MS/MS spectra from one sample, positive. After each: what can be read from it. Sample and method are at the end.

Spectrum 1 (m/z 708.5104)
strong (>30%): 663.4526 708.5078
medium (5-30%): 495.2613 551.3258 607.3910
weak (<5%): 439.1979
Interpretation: Candidate ion formulas, none certain: C37H76NO7P2+ (score 0.44, explains 96%); C42H72NNaO4P+ (score 0.11, explains 96%). Mass differences fit C2H7N to 663.4526. tR 7.6 min.

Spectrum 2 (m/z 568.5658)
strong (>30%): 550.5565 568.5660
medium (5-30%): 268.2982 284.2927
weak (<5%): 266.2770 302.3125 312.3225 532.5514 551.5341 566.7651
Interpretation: Likely inorganic or metal-containing ion. tR 7.6 min.

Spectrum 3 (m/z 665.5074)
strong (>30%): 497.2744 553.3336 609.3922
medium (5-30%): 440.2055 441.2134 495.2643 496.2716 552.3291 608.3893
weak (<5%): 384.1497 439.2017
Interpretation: Ion formula probably C41H70NaO5+. This ion alone may not settle the call. tR 7.6 min.

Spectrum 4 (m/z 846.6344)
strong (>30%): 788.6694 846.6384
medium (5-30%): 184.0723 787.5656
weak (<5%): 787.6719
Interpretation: Ion formula probably C48H90NNaO7P+. This ion alone may not settle the call. tR 7.7 min.

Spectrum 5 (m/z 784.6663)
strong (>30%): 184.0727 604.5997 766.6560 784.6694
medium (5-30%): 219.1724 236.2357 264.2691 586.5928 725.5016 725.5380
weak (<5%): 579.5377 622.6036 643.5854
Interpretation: Mass differences fit H2O to 766.6560, C6H12O6 to 604.5997. tR 7.9 min.

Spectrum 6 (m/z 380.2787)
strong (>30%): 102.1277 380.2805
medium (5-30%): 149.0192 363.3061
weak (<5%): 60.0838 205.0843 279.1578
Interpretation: Candidate ion formulas, none certain: C22H38NO4+ (score 0.37, explains 55%). Small ions: 102.1277 C6H16N+. tR 8.0 min.

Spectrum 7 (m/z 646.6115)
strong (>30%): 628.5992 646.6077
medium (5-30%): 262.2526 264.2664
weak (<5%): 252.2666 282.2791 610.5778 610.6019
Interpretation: Candidate ion formulas, none certain: C42H80NO3+ (score 0.90, explains 54%). Top candidate: [M+H]+ of C42H79NO3. Under C42H80NO3+: main product ions: 628.5992 C42H78NO2+, 262.2526 C18H32N+. Mass differences fit H2O to 628.5992. tR 8.2 min.

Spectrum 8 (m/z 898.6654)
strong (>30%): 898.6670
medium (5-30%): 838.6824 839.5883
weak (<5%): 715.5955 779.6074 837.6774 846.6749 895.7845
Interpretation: C52H94NNaO7P+; most likely C52H94NO7P as [M+Na]+. No structure assigned. Class: Glycerophospholipids. tR 8.3 min.
Annotated peaks: 839.5883 C49H85NaO7P+; 898.6670 precursor

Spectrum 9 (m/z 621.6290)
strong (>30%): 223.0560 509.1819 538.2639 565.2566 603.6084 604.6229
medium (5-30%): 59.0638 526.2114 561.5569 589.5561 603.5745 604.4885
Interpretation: Ion formula C40H81N2O2+; adduct and structure open. This ion alone may not settle the call. tR 8.5 min.

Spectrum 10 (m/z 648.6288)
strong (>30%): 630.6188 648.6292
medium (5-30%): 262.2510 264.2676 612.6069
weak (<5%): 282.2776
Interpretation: Tentatively the lipid Cer 42:2;O2 (C42H81NO3, [M+H]+). tR 8.5 min.
Annotated peaks: 264.2676 C18H34N+; 612.6069 C42H78NO+; 630.6188 C42H80NO2+; 648.6292 precursor

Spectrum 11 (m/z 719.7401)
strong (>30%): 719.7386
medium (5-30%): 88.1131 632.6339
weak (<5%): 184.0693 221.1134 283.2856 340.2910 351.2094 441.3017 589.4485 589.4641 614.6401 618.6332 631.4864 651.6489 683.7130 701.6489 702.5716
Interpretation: Candidate ion formulas, none certain: C47H95N2O2+ (score 0.36, explains 52%). Small ions: 88.1131 C5H14N+. tR 8.6 min.

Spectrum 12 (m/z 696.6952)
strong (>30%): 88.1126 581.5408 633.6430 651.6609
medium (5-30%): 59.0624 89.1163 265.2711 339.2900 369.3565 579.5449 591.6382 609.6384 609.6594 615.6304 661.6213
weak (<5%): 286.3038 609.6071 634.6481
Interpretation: Likely inorganic or metal-containing ion. This scan alone may not settle the call. tR 8.9 min.

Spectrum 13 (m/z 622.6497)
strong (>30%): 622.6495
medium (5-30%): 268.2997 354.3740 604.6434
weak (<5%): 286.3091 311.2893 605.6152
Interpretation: Ion formula C41H84NO2+; adduct and structure open. This scan alone may not settle the call. tR 9.1 min.

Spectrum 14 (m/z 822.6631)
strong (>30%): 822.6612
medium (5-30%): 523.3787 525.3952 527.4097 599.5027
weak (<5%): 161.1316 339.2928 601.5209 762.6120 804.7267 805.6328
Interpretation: C52H88NO6+; most likely C52H84O6 as [M+NH4]+. No structure assigned. tR 9.2 min.
Annotated peaks: 161.1316 C12H17+; 523.3787 C34H51O4+; 525.3952 C34H53O4+; 527.4097 C34H55O4+; 599.5027 C39H67O4+; 601.5209 C39H69O4+; 805.6328 C52H85O6+; 822.6612 precursor

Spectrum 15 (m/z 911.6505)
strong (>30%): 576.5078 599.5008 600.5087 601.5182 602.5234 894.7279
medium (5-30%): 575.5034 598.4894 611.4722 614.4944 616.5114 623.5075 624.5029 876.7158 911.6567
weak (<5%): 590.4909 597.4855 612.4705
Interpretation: Ion formula probably C57H92KO6+. tR 9.6 min.
Annotated peaks: 575.5034 C37H67O4+; 576.5078 C37H68O4+•; 598.4894 C41H67K+•; 599.5008 C39H67O4+; 600.5087 C39H68O4+•; 601.5182 C39H69O4+; 602.5234 C39H70O4+•; 624.5029 C43H69K+•; 911.6567 precursor

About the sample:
Species: Homo sapiens
Sample metadata: neuropathy: present; method: reversed-phase LC-MS positive mode QTOF; material: plasma; clinical group: diabetic
Project: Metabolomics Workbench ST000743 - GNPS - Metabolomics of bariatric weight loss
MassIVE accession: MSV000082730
